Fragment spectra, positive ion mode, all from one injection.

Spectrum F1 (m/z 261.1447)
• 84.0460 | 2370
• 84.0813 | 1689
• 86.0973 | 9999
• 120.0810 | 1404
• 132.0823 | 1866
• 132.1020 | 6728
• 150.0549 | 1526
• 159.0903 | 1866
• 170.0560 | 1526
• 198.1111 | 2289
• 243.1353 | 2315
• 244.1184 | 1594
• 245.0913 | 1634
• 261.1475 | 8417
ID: Neutral losses: NH3 to 244.1184, H2O to 243.1353, C5H7NO3 to 132.1020. Fragments with one fitting formula: 132.1020 C6H14NO2+, 84.0813 C5H10N+. Formula: undetermined. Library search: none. It comes off at 1.4 min.

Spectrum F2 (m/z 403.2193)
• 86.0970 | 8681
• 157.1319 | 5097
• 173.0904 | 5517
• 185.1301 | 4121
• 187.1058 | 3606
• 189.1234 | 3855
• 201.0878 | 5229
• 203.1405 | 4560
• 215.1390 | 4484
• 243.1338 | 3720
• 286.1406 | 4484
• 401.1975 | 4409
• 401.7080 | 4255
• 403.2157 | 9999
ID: Fragments with one fitting formula: 86.0970 C5H12N+. Formula: undetermined. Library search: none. It comes off at 1.4 min.

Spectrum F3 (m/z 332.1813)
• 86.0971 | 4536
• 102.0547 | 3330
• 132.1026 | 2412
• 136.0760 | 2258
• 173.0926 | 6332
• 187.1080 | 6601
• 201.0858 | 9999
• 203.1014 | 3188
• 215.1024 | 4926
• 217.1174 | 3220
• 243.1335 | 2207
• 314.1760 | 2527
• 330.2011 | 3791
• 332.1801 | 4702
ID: Ion formula probably C14H26N3O6+. (p = 0.83). It comes off at 1.4 min.
Annotated peaks: 86.0971 C5H12N+; 102.0547 C4H8NO2+; 132.1026 C6H14NO2+; 136.0760 C8H10NO+; 173.0926 C7H13N2O3+; 187.1080 C8H15N2O3+; 215.1024 C9H15N2O4+; 217.1174 C9H17N2O4+; 243.1335 C11H19N2O4+; 332.1801 C14H26N3O6+ (precursor)
Structure candidates for C14H25N3O6 [M+H]+, most likely first: Glu-Ala-Leu, CC(C)CC(NC(=O)C(C)NC(=O)C(N)CCC(=O)O)C(=O)O (13%); Ala-Glu-Ile, CCC(C)C(NC(=O)C(CCC(=O)O)NC(=O)C(C)N)C(=O)O (9%); Glu-Ala-Ile, CCC(C)C(NC(=O)C(C)NC(=O)C(N)CCC(=O)O)C(=O)O (5%); something else (73%)

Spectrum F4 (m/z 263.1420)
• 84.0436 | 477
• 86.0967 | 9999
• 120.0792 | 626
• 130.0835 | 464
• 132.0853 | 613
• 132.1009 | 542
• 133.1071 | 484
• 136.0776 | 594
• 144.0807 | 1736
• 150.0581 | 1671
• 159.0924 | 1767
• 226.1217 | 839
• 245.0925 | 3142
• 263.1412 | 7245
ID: Ion formula probably C11H23N2O3S+. This spectrum alone may not be enough to confirm it. (p = 0.57). It comes off at 1.4 min.
Annotated peaks: 84.0436 C4H6NO+; 86.0967 C5H12N+; 132.1009 C6H14NO2+; 144.0807 C10H10N+; 150.0581 C5H12NO2S+; 159.0924 C10H11N2+; 263.1412 C11H23N2O3S+ (precursor)
Structure candidates for C11H22N2O3S [M+H]+, most likely first: Leu-met, CSCCC(NC(=O)C(N)CC(C)C)C(=O)O (9%); H-Ile-Met-OH, CCC(C)C(N)C(=O)NC(CCSC)C(=O)O (3%); something else (88%)

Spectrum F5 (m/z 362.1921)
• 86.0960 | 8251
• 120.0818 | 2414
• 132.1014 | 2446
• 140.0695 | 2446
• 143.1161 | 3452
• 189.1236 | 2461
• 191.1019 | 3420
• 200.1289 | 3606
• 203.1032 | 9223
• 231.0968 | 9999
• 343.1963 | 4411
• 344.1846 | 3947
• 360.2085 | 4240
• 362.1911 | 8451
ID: Ion formula probably C15H28N3O7+. (p = 0.59). It comes off at 1.4 min.
Annotated peaks: 86.0960 C5H12N+; 132.1014 C6H14NO2+; 140.0695 C7H10NO2+; 189.1236 C8H17N2O3+; 191.1019 C7H15N2O4+; 200.1289 C10H18NO3+; 203.1032 C8H15N2O4+; 231.0968 C9H15N2O5+; 362.1911 C15H28N3O7+ (precursor)
Structure candidates for C15H27N3O7 [M+H]+, most likely first: Ile-Glu-Thr, CCC(C)C(N)C(=O)NC(CCC(=O)O)C(=O)NC(C(=O)O)C(C)O (19%); Thr-Glu-Ile, CCC(C)C(NC(=O)C(CCC(=O)O)NC(=O)C(N)C(C)O)C(=O)O (11%); Thr-Glu-Leu, CC(C)CC(NC(=O)C(CCC(=O)O)NC(=O)C(N)C(C)O)C(=O)O (11%); Leu-Glu-Thr, CC(C)CC(N)C(=O)NC(CCC(=O)O)C(=O)NC(C(=O)O)C(C)O (4%); something else (55%)

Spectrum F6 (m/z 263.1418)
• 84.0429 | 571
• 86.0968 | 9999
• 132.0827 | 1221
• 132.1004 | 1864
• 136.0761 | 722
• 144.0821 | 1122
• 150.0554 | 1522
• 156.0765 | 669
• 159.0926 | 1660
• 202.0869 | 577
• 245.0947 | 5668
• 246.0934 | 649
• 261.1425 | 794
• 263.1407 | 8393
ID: Fragments with one fitting formula: 86.0968 C5H12N+. Formula: undetermined. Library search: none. It comes off at 1.4 min.

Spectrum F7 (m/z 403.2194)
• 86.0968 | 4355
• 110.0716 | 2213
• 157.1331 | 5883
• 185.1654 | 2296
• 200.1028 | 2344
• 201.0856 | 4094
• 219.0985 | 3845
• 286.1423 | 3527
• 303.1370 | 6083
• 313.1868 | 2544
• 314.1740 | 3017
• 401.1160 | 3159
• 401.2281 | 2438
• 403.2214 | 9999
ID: Fragments with one fitting formula: 86.0968 C5H12N+. Formula: undetermined. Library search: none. It comes off at 1.4 min.

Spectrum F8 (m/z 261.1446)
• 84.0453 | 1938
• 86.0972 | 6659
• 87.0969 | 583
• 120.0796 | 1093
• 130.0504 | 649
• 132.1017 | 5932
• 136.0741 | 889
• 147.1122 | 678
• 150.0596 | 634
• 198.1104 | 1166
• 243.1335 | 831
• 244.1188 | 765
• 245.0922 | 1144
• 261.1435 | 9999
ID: [M+H]+ of C11H20N2O5; a weak lead is gamma-Glutamylleucine, CC(C)CC(NC(=O)CCC(N)C(=O)O)C(=O)O or something close to it. Class: Carboxylic acids and derivatives. (p = 0.58). It comes off at 1.5 min.
Annotated peaks: 84.0453 C4H6NO+; 86.0972 C5H12N+; 130.0504 C5H8NO3+; 132.1017 C6H14NO2+; 147.1122 C6H15N2O2+; 243.1335 C11H19N2O4+; 244.1188 C11H18NO5+; 261.1435 C11H21N2O5+ (precursor)
Structure candidates for C11H20N2O5 [M+H]+, most likely first: gamma-Glutamylleucine, CC(C)CC(NC(=O)CCC(N)C(=O)O)C(=O)O (42%); gamma-Glu-Ile, CCC(C)C(NC(=O)CCC(N)C(=O)O)C(=O)O (23%); Glu-Leu, CC(C)CC(NC(=O)C(N)CCC(=O)O)C(=O)O (5%); 2-[[(4S)-4-amino-4-carboxybutanoyl]amino]hexanoic acid, CCCCC(NC(=O)CCC(N)C(=O)O)C(=O)O (4%); something else (26%)

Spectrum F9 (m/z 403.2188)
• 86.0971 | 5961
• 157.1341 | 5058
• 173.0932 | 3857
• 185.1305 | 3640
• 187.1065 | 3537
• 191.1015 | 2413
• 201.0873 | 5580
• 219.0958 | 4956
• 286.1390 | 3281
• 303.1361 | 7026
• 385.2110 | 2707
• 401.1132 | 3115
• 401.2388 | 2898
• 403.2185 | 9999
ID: Ion formula probably C17H31N4O7+. This spectrum alone may not be enough to confirm it. It comes off at 1.5 min.

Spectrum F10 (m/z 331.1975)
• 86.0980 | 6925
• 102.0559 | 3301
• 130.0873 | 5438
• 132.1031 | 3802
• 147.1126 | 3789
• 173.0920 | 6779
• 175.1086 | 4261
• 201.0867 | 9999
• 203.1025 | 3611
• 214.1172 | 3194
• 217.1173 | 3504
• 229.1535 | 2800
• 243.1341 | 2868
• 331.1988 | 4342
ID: Ion formula probably C14H27N4O5+. (p = 0.77). It comes off at 1.5 min.
Annotated peaks: 102.0559 C4H8NO2+; 147.1126 C6H15N2O2+; 173.0920 C7H13N2O3+; 201.0867 C8H13N2O4+; 203.1025 C8H15N2O4+; 217.1173 C9H17N2O4+; 243.1341 C11H19N2O4+; 331.1988 C14H27N4O5+ (precursor)

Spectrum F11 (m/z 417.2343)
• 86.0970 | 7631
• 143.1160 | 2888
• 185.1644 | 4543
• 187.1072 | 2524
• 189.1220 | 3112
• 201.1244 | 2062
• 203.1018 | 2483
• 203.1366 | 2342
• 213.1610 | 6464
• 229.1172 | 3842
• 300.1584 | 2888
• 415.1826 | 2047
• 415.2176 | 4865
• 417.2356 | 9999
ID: Fragments with one fitting formula: 86.0970 C5H12N+. Formula: undetermined. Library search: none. It comes off at 1.5 min.

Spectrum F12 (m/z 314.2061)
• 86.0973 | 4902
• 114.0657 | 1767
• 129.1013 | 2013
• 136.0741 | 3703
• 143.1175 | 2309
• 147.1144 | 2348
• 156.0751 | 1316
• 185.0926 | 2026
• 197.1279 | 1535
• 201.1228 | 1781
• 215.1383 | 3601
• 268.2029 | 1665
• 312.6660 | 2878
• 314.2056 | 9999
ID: Ion formula probably C15H28N3O4+. This scan alone may not settle the call. (p = 0.63). It comes off at 1.5 min.
Annotated peaks: 86.0973 C5H12N+; 114.0657 C4H8N3O+; 129.1013 C6H13N2O+; 143.1175 C7H15N2O+; 185.0926 C8H13N2O3+; 197.1279 C10H17N2O2+; 201.1228 C9H17N2O3+; 215.1383 C10H19N2O3+; 268.2029 C14H26N3O2+; 314.2056 C15H28N3O4+ (precursor)

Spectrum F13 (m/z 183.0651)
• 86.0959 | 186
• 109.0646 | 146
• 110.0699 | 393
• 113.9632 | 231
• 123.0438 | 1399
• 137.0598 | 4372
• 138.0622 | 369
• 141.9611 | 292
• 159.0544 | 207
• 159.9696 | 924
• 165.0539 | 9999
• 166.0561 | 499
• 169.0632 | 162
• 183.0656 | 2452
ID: Tentatively 3,5-Dihydroxyphenylpropionoic acid, O=C(O)CCc1cc(O)cc(O)c1 (C9H10O4, [M+H]+). (p = 0.61). It comes off at 1.5 min.
Annotated peaks: 123.0438 C7H7O2+; 137.0598 C8H9O2+; 165.0539 C9H9O3+; 183.0656 C9H11O4+ (precursor)
Structure candidates for C9H10O4 [M+H]+, most likely first: 3,5-Dihydroxyphenylpropionoic acid, O=C(O)CCc1cc(O)cc(O)c1 (61%); something else (39%)

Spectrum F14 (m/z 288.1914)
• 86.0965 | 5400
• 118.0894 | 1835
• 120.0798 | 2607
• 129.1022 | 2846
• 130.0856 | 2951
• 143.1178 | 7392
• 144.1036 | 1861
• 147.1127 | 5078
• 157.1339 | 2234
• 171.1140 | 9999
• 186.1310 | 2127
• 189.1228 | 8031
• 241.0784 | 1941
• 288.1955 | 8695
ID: Fragments with one fitting formula: 157.1339 C8H17N2O+, 147.1127 C6H15N2O2+, 143.1178 C7H15N2O+, 129.1022 C6H13N2O+, 86.0965 C5H12N+. Formula: undetermined. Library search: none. It comes off at 1.5 min.

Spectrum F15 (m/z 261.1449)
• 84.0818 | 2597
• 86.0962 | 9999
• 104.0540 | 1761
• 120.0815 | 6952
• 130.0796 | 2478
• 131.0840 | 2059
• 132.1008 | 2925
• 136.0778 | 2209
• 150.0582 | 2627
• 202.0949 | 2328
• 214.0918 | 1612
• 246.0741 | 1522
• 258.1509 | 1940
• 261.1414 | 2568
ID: Ion formula C11H21N2O5+; adduct and structure open. This scan alone may not settle the call. It comes off at 1.5 min.

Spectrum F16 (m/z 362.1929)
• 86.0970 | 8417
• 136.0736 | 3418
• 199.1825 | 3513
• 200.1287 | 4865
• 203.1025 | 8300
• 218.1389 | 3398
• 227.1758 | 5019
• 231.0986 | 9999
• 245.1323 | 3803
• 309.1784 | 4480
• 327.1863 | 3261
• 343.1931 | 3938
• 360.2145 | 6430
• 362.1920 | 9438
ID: Fragments with one fitting formula: 86.0970 C5H12N+. Formula: undetermined. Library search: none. It comes off at 1.5 min.

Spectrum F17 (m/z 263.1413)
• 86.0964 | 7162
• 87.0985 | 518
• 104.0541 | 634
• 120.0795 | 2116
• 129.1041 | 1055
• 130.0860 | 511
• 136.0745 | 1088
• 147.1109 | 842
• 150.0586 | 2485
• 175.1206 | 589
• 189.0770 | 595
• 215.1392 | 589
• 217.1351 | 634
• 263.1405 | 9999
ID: Ion formula probably C11H21N2O5+. The selected precursor is its M+2 isotope peak. It comes off at 1.5 min.

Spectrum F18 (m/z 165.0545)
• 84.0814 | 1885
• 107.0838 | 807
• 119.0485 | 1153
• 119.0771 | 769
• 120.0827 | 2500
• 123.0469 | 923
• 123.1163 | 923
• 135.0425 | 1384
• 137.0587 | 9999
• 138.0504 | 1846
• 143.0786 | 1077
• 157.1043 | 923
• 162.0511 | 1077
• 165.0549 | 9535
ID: Neutral losses: CO to 137.0587, CH2O2 to 119.0485. Formula: undetermined. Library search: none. It comes off at 1.5 min.

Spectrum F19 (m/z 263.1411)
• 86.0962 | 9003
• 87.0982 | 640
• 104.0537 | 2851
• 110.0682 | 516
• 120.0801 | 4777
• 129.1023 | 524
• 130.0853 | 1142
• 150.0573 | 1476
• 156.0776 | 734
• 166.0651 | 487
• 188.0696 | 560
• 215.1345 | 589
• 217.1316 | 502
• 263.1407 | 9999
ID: Fragments with one fitting formula: 129.1023 C6H13N2O+, 86.0962 C5H12N+. Formula: undetermined. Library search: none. It comes off at 1.5 min.

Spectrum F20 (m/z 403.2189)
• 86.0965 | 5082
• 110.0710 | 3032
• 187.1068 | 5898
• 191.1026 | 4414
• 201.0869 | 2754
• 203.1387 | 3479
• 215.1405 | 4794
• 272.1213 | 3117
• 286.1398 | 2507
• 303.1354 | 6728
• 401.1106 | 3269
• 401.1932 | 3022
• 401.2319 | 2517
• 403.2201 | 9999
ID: Fragments with one fitting formula: 110.0710 C5H8N3+, 86.0965 C5H12N+. Formula: undetermined. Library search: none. It comes off at 1.5 min.

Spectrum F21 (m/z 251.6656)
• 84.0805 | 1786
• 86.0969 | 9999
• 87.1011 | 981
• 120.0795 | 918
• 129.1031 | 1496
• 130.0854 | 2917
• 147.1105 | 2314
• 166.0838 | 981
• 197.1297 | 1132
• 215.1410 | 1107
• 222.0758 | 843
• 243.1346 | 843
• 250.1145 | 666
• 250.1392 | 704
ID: Formula: undetermined. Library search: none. It comes off at 1.5 min.

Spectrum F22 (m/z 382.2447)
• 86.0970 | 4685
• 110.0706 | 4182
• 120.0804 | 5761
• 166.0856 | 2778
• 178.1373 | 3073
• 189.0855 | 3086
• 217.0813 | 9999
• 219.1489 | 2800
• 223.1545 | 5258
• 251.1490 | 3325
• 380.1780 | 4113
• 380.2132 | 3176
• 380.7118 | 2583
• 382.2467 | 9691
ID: Ion formula probably C18H32N5O4+. This scan alone may not settle the call. (p = 0.83). It comes off at 1.5 min.
Annotated peaks: 86.0970 C5H12N+; 110.0706 C5H8N3+; 120.0804 C8H10N+; 166.0856 C9H12NO2+; 217.0813 C6H11N5O4+•; 219.1489 C13H19N2O+; 223.1545 C11H19N4O+; 382.2467 C18H32N5O4+ (precursor)
Structure candidates for C18H31N5O4 [M+H]+, most likely first: CC(C)CC(N)C(=O)NC(Cc1cnc[nH]1)C(=O)NC(CC(C)C)C(=O)O (12%); CC(C)CC(NC(=O)C(CC(C)C)NC(=O)C(N)Cc1cnc[nH]1)C(=O)O (7%); CCC(C)C(NC(=O)C(Cc1cnc[nH]1)NC(=O)C(N)CC(C)C)C(=O)O (5%); CCC(C)C(NC(=O)C(N)Cc1cnc[nH]1)C(=O)NC(CC(C)C)C(=O)O (4%); CCC(C)C(N)C(=O)NC(Cc1cnc[nH]1)C(=O)NC(C(=O)O)C(C)CC (4%); something else (68%)

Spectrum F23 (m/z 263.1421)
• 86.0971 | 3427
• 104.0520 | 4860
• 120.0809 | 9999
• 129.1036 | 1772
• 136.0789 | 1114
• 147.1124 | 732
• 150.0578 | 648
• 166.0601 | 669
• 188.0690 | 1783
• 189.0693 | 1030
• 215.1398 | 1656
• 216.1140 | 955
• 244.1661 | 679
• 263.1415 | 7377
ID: Ion formula probably C11H23N2O3S+. This spectrum alone may not be enough to confirm it. (p = 0.66). It comes off at 1.5 min.
Annotated peaks: 86.0971 C5H12N+; 104.0520 C4H10NS+; 120.0809 C8H10N+; 136.0789 C5H14NOS+; 147.1124 C6H15N2O2+; 150.0578 C5H12NO2S+; 189.0693 C7H13N2O2S+; 215.1398 C10H19N2O3+; 263.1415 C11H23N2O3S+ (precursor)
Structure candidates for C11H22N2O3S [M+H]+, most likely first: Leu-met, CSCCC(NC(=O)C(N)CC(C)C)C(=O)O (11%); H-Ile-Met-OH, CCC(C)C(N)C(=O)NC(CCSC)C(=O)O (4%); something else (85%)

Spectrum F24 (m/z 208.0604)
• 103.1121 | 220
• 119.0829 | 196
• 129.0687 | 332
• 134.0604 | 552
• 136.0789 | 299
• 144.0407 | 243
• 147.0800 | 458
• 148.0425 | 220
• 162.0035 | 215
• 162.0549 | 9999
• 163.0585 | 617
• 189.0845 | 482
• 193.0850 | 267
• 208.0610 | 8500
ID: Ion C10H10NO4+, likely [M+H]+ of C10H9NO4; structure open. This scan alone may not settle the call. (p = 0.91). It comes off at 1.6 min.
Annotated peaks: 134.0604 C8H8NO+; 162.0549 C9H8NO2+; 208.0610 C10H10NO4+ (precursor)
Structure candidates for C10H9NO4 [M+H]+, most likely first: 2-(6-hydroxy-2-oxo-1,3-dihydroindol-3-yl)acetic acid, O=C(O)CC1C(=O)Nc2cc(O)ccc21 (7%); 2-(7-hydroxy-2-oxo-1,3-dihydroindol-3-yl)acetic acid, O=C(O)CC1C(=O)Nc2c(O)cccc21 (6%); 2-(5-hydroxy-2-oxo-1,3-dihydroindol-3-yl)acetic acid, O=C(O)CC1C(=O)Nc2ccc(O)cc21 (in silico) (4%); something else (83%)

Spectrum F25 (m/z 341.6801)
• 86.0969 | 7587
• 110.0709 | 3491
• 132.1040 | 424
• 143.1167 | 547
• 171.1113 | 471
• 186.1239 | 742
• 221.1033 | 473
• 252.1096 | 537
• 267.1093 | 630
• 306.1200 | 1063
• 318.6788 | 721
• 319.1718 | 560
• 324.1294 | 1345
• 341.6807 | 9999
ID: Fragments with one fitting formula: 110.0709 C5H8N3+, 86.0969 C5H12N+. Formula: undetermined. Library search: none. It comes off at 1.6 min.

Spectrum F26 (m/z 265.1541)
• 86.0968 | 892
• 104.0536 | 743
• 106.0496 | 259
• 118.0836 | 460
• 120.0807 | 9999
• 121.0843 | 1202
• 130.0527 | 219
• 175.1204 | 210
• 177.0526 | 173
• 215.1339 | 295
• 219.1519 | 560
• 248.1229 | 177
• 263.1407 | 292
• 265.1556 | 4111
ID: Ion formula probably C14H21N2O3+. This scan alone may not settle the call. (p = 0.73). It comes off at 1.6 min.
Annotated peaks: 86.0968 C5H12N+; 120.0807 C8H10N+; 265.1556 C14H21N2O3+ (precursor)
Structure candidates for C14H20N2O3 [M+H]+, most likely first: Phenylalanylvaline, CC(C)C(NC(=O)C(N)Cc1ccccc1)C(=O)O (12%); something else (88%)

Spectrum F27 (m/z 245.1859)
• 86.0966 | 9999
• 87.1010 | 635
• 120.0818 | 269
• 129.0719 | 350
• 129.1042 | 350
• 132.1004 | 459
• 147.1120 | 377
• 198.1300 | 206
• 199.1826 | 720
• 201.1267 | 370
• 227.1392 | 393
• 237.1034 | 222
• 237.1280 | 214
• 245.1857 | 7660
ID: Ion C12H25N2O3+, likely [M+H]+ of C12H24N2O3; structure open. Class: Carboxylic acids and derivatives. This scan alone may not settle the call. (p = 0.93). It comes off at 1.6 min.
Annotated peaks: 86.0966 C5H12N+; 245.1857 C12H25N2O3+ (precursor)
Structure candidates for C12H24N2O3 [M+H]+, most likely first: Isoleucylisoleucine, CCC(C)C(N)C(=O)NC(C(=O)O)C(C)CC (5%); Leucylleucine, CC(C)CC(N)C(=O)NC(CC(C)C)C(=O)O (5%); H-Leu-Ile-OH, CCC(C)C(NC(=O)C(N)CC(C)C)C(=O)O (4%); H-Ile-Leu-OH, CCC(C)C(N)C(=O)NC(CC(C)C)C(=O)O (4%); something else (82%)

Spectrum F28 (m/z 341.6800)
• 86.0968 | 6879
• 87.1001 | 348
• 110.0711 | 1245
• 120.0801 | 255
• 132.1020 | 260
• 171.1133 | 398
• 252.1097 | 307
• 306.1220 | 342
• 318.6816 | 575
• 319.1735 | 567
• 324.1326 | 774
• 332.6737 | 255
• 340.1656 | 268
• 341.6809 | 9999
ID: Fragments with one fitting formula: 110.0711 C5H8N3+, 86.0968 C5H12N+. Formula: undetermined. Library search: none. It comes off at 1.6 min.

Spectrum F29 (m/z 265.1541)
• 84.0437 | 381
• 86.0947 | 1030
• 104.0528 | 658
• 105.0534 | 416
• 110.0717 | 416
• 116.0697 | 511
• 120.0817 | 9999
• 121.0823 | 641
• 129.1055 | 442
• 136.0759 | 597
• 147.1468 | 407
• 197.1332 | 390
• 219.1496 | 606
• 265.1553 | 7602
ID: Ion formula C14H21N2O3+; adduct and structure open. This scan alone may not settle the call. It comes off at 1.6 min.

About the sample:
Source: Mus musculus
Mass spectrometer: Bruker impact HD (Q-TOF)
Preparation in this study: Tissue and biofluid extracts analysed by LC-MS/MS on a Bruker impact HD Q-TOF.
This injection: time: embryonic day 17.5; treatment: saline (vehicle control)
Dataset: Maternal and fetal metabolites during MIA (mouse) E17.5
